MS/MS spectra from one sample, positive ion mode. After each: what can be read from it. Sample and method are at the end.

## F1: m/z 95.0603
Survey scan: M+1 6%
54.0341 100 C3H4N+
95.0603 25 precursor
68.7104 5
79.5050 5
80.5417 4
The ion is C5H7N2+. This scan alone may not settle the call. Confidence 0.98. It comes off at 9.2 min. Collision energy 40.

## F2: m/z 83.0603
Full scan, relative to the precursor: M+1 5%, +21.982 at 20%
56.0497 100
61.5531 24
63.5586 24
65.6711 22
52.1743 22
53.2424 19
The ion is C4H7N2+. May be an in-source fragment. Much of the strong signal is not assigned to this ion. It comes off at 8.8 min. Collision energy 40.

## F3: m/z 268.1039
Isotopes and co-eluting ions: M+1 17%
136.0618 100 C5H6N5+
[M+H]+ of C10H13N5O4; a weak lead is Adenosine, Nc1ncnc2c1ncn2C1OC(CO)C(O)C1O or something close to it. Confidence 0.52. It comes off at 9.3 min. Collision energy 40.
Possible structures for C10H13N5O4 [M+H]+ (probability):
  Adenosine, Nc1ncnc2c1ncn2C1OC(CO)C(O)C1O: 0.36
  2-(hydroxymethyl)-5-(2-imino-1H-purin-9-yl)oxolane-3,4-diol, N=c1nc2c(c[nH]1)ncn2C1OC(CO)C(O)C1O: 0.03
  something else: 0.61

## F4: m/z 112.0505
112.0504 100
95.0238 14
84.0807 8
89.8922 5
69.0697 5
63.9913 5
C4H6N3O+; most likely C4H5N3O as [M+H]+. No structure assigned. The spectrum may be mixed. It comes off at 9.0 min. Collision energy 40.

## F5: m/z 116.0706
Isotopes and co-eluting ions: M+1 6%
70.0651 100 C4H8N+
116.0705 29 precursor
The ion is C5H10NO2+. This scan alone may not settle the call. Confidence 0.98. It comes off at 9.0 min. Collision energy 40.

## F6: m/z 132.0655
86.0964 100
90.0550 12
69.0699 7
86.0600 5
C5H10NO3+; most likely C5H9NO3 as [M+H]+. No structure assigned. Much of the strong signal is not assigned to this ion. The spectrum may be mixed. It comes off at 9.5 min. Collision energy 40.

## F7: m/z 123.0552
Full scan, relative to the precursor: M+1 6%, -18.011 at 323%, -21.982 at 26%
123.0552 100 precursor
80.0494 10 C5H6N+
78.9556 4
96.0442 3 C5H6NO+
106.0289 1 C6H4NO+
106.0732 1
C6H7N2O+; most likely C6H6N2O as [M+H]+. No structure assigned. Confidence 0.84. It comes off at 9.4 min. Collision energy 40.
Possible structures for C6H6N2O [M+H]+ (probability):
  Nicotinamide, NC(=O)c1cccnc1: 0.48
  Isonicotinamide, NC(=O)c1ccncc1: 0.09
  something else: 0.43

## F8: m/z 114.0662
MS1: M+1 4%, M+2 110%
114.0661 100 precursor
86.0712 14 C3H8N3+
96.0808 1
68.0492 1
108.9202 1
63.9452 1
C4H8N3O+; most likely C4H7N3O as [M+H]+. No structure assigned. Confidence 0.83. It comes off at 9.2 min. Collision energy 40.
Possible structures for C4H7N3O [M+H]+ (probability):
  Creatinine, CN1CC(=O)NC1=N: 0.15
  something else: 0.85

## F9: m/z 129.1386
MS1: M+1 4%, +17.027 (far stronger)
112.1119 100 C7H14N+
83.0604 84
129.1383 57 precursor
84.0806 26 C5H10N+
72.0806 8 C4H10N+
100.9758 7
C7H17N2+; most likely C7H16N2 as [M+H]+. No structure assigned. Confidence 0.89. It comes off at 8.9 min. Collision energy 40.

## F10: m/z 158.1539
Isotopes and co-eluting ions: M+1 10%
158.1539 100 precursor
72.0807 48 C4H10N+
84.0808 40 C5H10N+
89.1072 37
58.0654 37 C3H8N+
70.0652 36 C4H8N+
98.0966 10 C6H12N+
123.1168 8 C9H15+
115.1230 6
102.0911 4 C5H12NO+
95.0855 4 C7H11+
85.0645 3 C5H9O+
112.1121 3 C7H14N+
112.0755 3
86.0961 2 C5H12N+
67.0545 2 C5H7+
C9H20NO+; most likely C9H19NO as [M+H]+. No structure assigned. Confidence 0.74. It comes off at 9.4 min. Collision energy 40.
Possible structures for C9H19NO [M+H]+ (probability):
  2,2,6,6-Tetramethyl-4-piperidinol, CC1(C)CC(O)CC(C)(C)N1: 0.44
  something else: 0.56

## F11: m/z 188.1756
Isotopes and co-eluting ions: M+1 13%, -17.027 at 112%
72.0807 100 C4H10N+
100.0756 93 C5H10NO+
171.1488 16 C9H19N2O+
117.1022 5 C5H13N2O+
Likely N8-Acetylspermidine, CC(=O)NCCCCNCCCN or a close isomer (C9H21N3O, [M+H]+). Class: Carboximidic acids and derivatives. Confidence 0.71. It comes off at 9.2 min. Collision energy 40.
Possible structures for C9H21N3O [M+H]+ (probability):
  N1-Acetylspermidine, CC(=O)NCCCNCCCCN: 0.30
  N8-Acetylspermidine, CC(=O)NCCCCNCCCN: 0.06
  something else: 0.64

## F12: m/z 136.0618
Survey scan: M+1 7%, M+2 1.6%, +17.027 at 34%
136.0618 100 precursor
119.0354 2 C5H3N4+
108.5626 1
119.1348 1
The ion is C5H6N5+. This scan alone may not settle the call. Confidence 0.98. It comes off at 9.4 min. Collision energy 40.

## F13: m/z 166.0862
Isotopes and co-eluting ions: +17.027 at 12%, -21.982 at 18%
120.0807 100 C8H10N+
166.0861 5 precursor
C9H12NO2+; most likely C9H11NO2 as [M+H]+. No structure assigned. Confidence 0.89. It comes off at 9.7 min. Collision energy 40.
Possible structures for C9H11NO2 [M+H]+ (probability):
  Phenylalanine, NC(Cc1ccccc1)C(=O)O: 0.33
  Atrolactamide, CC(O)(C(N)=O)c1ccccc1: 0.03
  something else: 0.64

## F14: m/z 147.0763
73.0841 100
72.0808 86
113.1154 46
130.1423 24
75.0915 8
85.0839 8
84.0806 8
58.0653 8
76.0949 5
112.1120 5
The ion is C5H11N2O3+. Much of the strong signal is not assigned to this ion. The spectrum may be mixed. It comes off at 9.6 min. Collision energy 40.

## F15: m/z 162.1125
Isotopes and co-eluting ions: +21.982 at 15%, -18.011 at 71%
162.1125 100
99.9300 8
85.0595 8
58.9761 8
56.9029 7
Best ion formula, uncertain: C7H16NO3+. It comes off at 8.9 min. Collision energy 40.

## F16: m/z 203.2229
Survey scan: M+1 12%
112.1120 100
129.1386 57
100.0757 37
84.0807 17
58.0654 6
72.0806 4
The ion is C10H27N4+. It comes off at 9.5 min. Collision energy 40.

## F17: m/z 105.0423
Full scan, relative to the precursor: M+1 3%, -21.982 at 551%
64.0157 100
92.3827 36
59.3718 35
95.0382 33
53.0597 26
Best ion formula, uncertain: C4H6N2Na+. Much of the strong signal is not assigned to this ion. It comes off at 9.5 min. Collision energy 40.

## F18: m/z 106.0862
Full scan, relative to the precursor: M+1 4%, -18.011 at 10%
106.0862 100 precursor
58.0654 88 C3H8N+
89.0834 23
88.0756 12 C4H10NO+
Likely Diethanolamine, OCCNCCO (C4H11NO2, [M+H]+). Confidence 0.77. It comes off at 9.0 min. Collision energy 40.
Possible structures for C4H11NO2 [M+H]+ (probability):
  Diethanolamine, OCCNCCO: 0.77
  something else: 0.23

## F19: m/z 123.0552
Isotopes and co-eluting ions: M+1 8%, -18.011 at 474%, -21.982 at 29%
123.0553 100 precursor
80.0495 9 C5H6N+
78.9555 7
96.0443 4 C5H6NO+
105.0738 3
81.0446 1 C4H5N2+
111.8643 1
106.0295 1 C6H4NO+
54.8922 1
Likely Nicotinamide, NC(=O)c1cccnc1 or a close isomer (C6H6N2O, [M+H]+). Confidence 0.72. It comes off at 8.8 min. Collision energy 40.
Possible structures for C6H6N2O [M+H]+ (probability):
  Nicotinamide, NC(=O)c1cccnc1: 0.45
  something else: 0.55

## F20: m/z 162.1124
162.1125 100 precursor
103.0387 53 C4H7O3+
60.0808 27 C3H10N+
90.3455 11
114.2844 11
53.6719 9
The ion is C7H16NO3+. This scan alone may not settle the call. Confidence 0.98. The spectrum may be mixed. It comes off at 9.6 min. Collision energy 40.

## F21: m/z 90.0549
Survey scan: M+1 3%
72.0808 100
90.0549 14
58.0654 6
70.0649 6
Best ion formula, uncertain: C3H8NO2+. Much of the strong signal is not assigned to this ion. It comes off at 9.6 min. Collision energy 40.

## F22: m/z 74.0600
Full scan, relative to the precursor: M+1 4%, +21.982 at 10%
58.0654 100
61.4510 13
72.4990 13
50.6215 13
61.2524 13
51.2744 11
The ion is C3H8NO+. This scan alone may not settle the call. It comes off at 9.1 min. Collision energy 40.

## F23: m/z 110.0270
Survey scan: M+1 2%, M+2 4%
92.0164 100 C2H6NOS+
110.0270 62 precursor
[M+H]+ of C2H7NO2S; best candidate, uncertain: Hypotaurine, NCCS(=O)O. Confidence 0.54. It comes off at 9.5 min. Collision energy 40.
Possible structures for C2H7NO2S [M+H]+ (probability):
  Hypotaurine, NCCS(=O)O: 0.54
  2-amino-1-sulfanylethane-1,1-diol, NCC(O)(O)S: 0.06
  CC=S(N)(=O)O: 0.05
  something else: 0.35

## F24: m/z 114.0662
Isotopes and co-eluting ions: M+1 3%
114.0662 100 precursor
86.0712 15 C3H8N3+
72.0444 1 C3H6NO+
79.0543 1
69.0697 1
96.0809 1
68.0494 1
[M+H]+ of C4H7N3O; a weak lead is Creatinine, CN1CC(=O)NC1=N or something close to it. Class: Carboxylic acids and derivatives. Confidence 0.53. It comes off at 8.8 min. Collision energy 40.
Possible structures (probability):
  Creatinine, CN1CC(=O)NC1=N as [M+H]+: 0.26
  Creatine, CN(CC(=O)O)C(=N)N as [M+H-H2O]+: 0.07
  something else: 0.67

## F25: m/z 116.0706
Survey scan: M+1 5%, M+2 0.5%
70.0652 100 C4H8N+
116.0706 29 precursor
[M+H]+ of C5H9NO2; best candidate, uncertain: Proline, O=C(O)C1CCCN1. This scan alone may not settle the call. Confidence 0.68. It comes off at 8.8 min. Collision energy 40.
Possible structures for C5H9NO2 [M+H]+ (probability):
  Proline, O=C(O)C1CCCN1: 0.68
  Allylglycine, C=CCC(N)C(=O)O: 0.04
  something else: 0.28

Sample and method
Organism: Homo sapiens
Instrument: Thermo Q Exactive Plus Orbitrap
Preparation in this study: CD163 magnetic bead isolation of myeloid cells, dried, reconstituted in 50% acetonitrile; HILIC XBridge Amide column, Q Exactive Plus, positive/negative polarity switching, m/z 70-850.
Material: peripheral blood myeloid cells
Clinical group: glioblastoma
This injection: treatment: PBMC; chromatography: HILIC; Water''s Xbridge amide (100 x 3mm, 3.5 um)
Title: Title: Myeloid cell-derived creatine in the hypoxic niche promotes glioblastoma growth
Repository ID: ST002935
